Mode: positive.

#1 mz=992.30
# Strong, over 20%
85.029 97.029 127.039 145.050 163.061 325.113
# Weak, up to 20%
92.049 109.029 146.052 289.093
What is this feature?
Small ions: 127.039 C6H7O3+, 109.029 C6H5O2+, 97.029 C5H5O2+, 85.029 C4H5O2+. Retention 308 s.

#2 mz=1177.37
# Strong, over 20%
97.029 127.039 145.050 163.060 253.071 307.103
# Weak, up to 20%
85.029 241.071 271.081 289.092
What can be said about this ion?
Small ions: 127.039 C6H7O3+, 97.029 C5H5O2+, 85.029 C4H5O2+. Retention 311 s.

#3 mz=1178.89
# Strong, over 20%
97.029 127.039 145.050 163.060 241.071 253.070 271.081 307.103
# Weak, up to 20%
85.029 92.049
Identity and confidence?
Small ions: 127.039 C6H7O3+, 97.029 C5H5O2+, 85.029 C4H5O2+. Retention 313 s.

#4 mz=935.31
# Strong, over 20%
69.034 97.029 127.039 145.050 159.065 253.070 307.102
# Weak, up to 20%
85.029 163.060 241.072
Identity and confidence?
Small ions: 127.039 C6H7O3+, 97.029 C5H5O2+, 85.029 C4H5O2+, 69.034 C4H5O+. Retention 314 s.

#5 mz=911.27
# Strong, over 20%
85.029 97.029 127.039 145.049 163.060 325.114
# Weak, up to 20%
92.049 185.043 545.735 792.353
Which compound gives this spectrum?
Small ions: 127.039 C6H7O3+, 97.029 C5H5O2+, 85.029 C4H5O2+. Retention 316 s.

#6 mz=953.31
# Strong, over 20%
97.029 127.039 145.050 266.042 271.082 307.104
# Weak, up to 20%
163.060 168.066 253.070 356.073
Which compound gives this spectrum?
Small ions: 127.039 C6H7O3+, 97.029 C5H5O2+. Retention 317 s.

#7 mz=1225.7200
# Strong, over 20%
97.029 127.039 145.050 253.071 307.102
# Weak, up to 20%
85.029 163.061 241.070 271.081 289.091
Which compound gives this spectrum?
Small ions: 127.039 C6H7O3+, 97.029 C5H5O2+, 85.029 C4H5O2+. Retention 319 s.

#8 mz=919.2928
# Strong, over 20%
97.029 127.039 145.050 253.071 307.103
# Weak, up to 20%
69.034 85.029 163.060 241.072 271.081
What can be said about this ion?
Small ions: 127.039 C6H7O3+, 97.029 C5H5O2+, 85.029 C4H5O2+, 69.034 C4H5O+. Retention 323 s.

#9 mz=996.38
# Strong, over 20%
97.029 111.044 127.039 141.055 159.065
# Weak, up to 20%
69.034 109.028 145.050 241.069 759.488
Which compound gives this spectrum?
Small ions: 145.050 C6H9O4+, 111.044 C6H7O2+, 97.029 C5H5O2+, 69.034 C4H5O+. Retention 327 s.

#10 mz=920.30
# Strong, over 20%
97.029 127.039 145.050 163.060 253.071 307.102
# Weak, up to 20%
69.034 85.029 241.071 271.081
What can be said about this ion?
Small ions: 127.039 C6H7O3+, 97.029 C5H5O2+, 85.029 C4H5O2+, 69.034 C4H5O+. Retention 331 s.

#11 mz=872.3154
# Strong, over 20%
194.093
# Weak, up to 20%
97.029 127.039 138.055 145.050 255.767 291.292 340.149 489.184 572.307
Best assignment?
Small ions: 145.050 C6H9O4+, 138.055 C7H8NO2+, 97.029 C5H5O2+. Retention 331 s.

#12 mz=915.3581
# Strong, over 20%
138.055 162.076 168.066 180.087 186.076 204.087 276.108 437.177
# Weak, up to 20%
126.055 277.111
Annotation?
Small ions: 126.055 C6H8NO2+. Retention 347 s.

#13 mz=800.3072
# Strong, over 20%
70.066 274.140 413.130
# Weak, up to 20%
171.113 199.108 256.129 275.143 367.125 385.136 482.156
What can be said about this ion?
Small ions: 171.113 C8H15N2O2+, 70.066 C4H8N+. Often a marker: 70.066 (proline immonium); isomers are possible. Retention 358 s.

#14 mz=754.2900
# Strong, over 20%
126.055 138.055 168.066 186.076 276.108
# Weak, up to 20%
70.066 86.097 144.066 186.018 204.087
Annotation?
Small ions: 144.066 C6H10NO3+, 138.055 C7H8NO2+, 126.055 C6H8NO2+, 86.097 C5H12N+, 70.066 C4H8N+. Retention 375 s.

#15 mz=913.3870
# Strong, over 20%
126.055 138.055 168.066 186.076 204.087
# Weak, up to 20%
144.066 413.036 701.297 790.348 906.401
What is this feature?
Small ions: 168.066 C8H10NO3+, 144.066 C6H10NO3+, 126.055 C6H8NO2+. Retention 377 s.

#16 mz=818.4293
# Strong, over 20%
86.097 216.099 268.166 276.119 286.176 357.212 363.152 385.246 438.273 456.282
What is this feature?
Small ions: 86.097 C5H12N+. Often a marker: 86.097 (leucine or isoleucine immonium); isomers are possible. Retention 382 s.

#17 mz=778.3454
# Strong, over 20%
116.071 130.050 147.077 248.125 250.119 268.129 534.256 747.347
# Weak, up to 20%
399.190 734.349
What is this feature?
Small ions: 147.077 C5H11N2O3+, 130.050 C5H8NO3+, 116.071 C5H10NO2+. Retention 382 s.

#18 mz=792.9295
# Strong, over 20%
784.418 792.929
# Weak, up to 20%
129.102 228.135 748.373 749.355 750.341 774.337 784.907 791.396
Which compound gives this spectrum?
No annotation. Retention 388 s.

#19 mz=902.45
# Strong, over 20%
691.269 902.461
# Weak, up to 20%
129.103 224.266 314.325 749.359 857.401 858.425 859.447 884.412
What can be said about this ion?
Unknown. Retention 391 s.

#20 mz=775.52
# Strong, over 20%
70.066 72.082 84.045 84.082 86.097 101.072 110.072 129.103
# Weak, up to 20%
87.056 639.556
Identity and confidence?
Small ions: 110.072 C5H8N3+, 101.072 C4H9N2O+, 87.056 C3H7N2O+, 86.097 C5H12N+, 84.082 C5H10N+, 84.045 C4H6NO+, 72.082 C4H10N+, 70.066 C4H8N+. Often a marker: 110.072 (histidine immonium), 86.097 (leucine or isoleucine immonium), 84.082 (lysine or pipecolate immonium); isomers are possible. Retention 393 s.

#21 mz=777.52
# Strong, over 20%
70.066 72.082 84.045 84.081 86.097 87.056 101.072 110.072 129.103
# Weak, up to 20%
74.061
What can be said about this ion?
Small ions: 101.072 C4H9N2O+, 87.056 C3H7N2O+, 86.097 C5H12N+, 84.081 C5H10N+, 84.045 C4H6NO+, 74.061 C3H8NO+, 70.066 C4H8N+. Often a marker: 86.097 (leucine or isoleucine immonium), 84.081 (lysine or pipecolate immonium), 84.045 (glutamate or glutamine fragment); isomers are possible. Retention 393 s.

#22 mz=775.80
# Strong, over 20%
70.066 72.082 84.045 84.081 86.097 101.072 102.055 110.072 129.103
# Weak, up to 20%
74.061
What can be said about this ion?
Small ions: 110.072 C5H8N3+, 102.055 C4H8NO2+, 101.072 C4H9N2O+, 86.097 C5H12N+, 84.081 C5H10N+, 84.045 C4H6NO+, 74.061 C3H8NO+, 72.082 C4H10N+, 70.066 C4H8N+. Often a marker: 110.072 (histidine immonium), 86.097 (leucine or isoleucine immonium), 84.081 (lysine or pipecolate immonium); isomers are possible. Retention 393 s.

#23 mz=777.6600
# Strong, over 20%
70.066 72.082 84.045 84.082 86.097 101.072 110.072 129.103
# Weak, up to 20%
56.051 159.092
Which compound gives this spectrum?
Small ions: 159.092 C10H11N2+, 101.072 C4H9N2O+, 86.097 C5H12N+, 84.082 C5H10N+, 84.045 C4H6NO+, 72.082 C4H10N+, 70.066 C4H8N+. Often a marker: 159.092 (tryptophan immonium), 86.097 (leucine or isoleucine immonium), 84.082 (lysine or pipecolate immonium); isomers are possible. Retention 395 s.

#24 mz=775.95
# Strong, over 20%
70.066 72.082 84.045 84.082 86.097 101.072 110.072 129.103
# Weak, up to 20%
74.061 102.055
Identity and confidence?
Small ions: 110.072 C5H8N3+, 102.055 C4H8NO2+, 101.072 C4H9N2O+, 86.097 C5H12N+, 84.082 C5H10N+, 84.045 C4H6NO+, 74.061 C3H8NO+, 72.082 C4H10N+, 70.066 C4H8N+. Often a marker: 110.072 (histidine immonium), 86.097 (leucine or isoleucine immonium), 84.082 (lysine or pipecolate immonium); isomers are possible. Retention 397 s.

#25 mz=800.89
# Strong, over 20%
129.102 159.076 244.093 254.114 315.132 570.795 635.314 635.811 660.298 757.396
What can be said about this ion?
Small ions: 159.076 C6H11N2O3+. Retention 398 s.

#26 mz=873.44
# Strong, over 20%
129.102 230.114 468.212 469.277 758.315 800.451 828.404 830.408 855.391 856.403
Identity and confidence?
No annotation. Retention 398 s.

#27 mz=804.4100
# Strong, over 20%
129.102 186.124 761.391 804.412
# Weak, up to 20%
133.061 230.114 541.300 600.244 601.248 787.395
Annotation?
No annotation. Retention 398 s.

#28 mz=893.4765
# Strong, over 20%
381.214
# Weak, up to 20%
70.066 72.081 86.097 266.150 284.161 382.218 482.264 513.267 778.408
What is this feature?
Small ions: 86.097 C5H12N+, 72.081 C4H10N+, 70.066 C4H8N+. Retention 400 s.

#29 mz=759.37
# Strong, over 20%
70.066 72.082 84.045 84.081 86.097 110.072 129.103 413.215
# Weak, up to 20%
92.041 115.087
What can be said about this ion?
Small ions: 115.087 C5H11N2O+, 86.097 C5H12N+, 84.081 C5H10N+, 84.045 C4H6NO+, 72.082 C4H10N+, 70.066 C4H8N+. Often a marker: 86.097 (leucine or isoleucine immonium), 84.081 (lysine or pipecolate immonium), 84.045 (glutamate or glutamine fragment); isomers are possible. Retention 400 s.

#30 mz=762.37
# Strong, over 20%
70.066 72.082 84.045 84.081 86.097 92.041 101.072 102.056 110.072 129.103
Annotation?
Small ions: 102.056 C4H8NO2+, 101.072 C4H9N2O+, 86.097 C5H12N+, 84.081 C5H10N+, 84.045 C4H6NO+, 72.082 C4H10N+, 70.066 C4H8N+. Often a marker: 86.097 (leucine or isoleucine immonium), 84.081 (lysine or pipecolate immonium), 84.045 (glutamate or glutamine fragment); isomers are possible. Retention 401 s.

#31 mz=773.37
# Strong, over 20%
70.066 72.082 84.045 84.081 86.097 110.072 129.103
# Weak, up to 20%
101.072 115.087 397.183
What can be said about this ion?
Small ions: 115.087 C5H11N2O+, 101.072 C4H9N2O+, 86.097 C5H12N+, 84.081 C5H10N+, 84.045 C4H6NO+, 72.082 C4H10N+, 70.066 C4H8N+. Often a marker: 86.097 (leucine or isoleucine immonium), 84.081 (lysine or pipecolate immonium), 84.045 (glutamate or glutamine fragment); isomers are possible. Retention 401 s.

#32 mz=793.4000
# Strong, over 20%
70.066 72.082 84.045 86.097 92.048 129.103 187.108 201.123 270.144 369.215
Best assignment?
Small ions: 86.097 C5H12N+, 84.045 C4H6NO+, 72.082 C4H10N+, 70.066 C4H8N+. Often a marker: 86.097 (leucine or isoleucine immonium), 84.045 (glutamate or glutamine fragment), 70.066 (proline immonium); isomers are possible. Retention 403 s.

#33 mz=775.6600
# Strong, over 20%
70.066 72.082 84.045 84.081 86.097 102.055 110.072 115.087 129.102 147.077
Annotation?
Small ions: 147.077 C5H11N2O3+, 115.087 C5H11N2O+, 110.072 C5H8N3+, 102.055 C4H8NO2+, 86.097 C5H12N+, 84.081 C5H10N+, 84.045 C4H6NO+, 72.082 C4H10N+, 70.066 C4H8N+. Often a marker: 110.072 (histidine immonium), 86.097 (leucine or isoleucine immonium), 84.081 (lysine or pipecolate immonium); isomers are possible. Retention 405 s.

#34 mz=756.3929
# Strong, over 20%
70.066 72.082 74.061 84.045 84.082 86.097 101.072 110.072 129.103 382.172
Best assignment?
Small ions: 101.072 C4H9N2O+, 86.097 C5H12N+, 84.082 C5H10N+, 84.045 C4H6NO+, 74.061 C3H8NO+, 72.082 C4H10N+, 70.066 C4H8N+. Often a marker: 86.097 (leucine or isoleucine immonium), 84.082 (lysine or pipecolate immonium), 84.045 (glutamate or glutamine fragment); isomers are possible. Retention 405 s.

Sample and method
Sample origin: Nostoc punctiforme
MS platform: Q Exactive
Preparation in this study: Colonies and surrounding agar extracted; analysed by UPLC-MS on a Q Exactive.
Strain: ATCC 29133 (PCC 73102)
Genotype: pks2 knockout
Data set: Nostoc punctiforme ATCC 29133
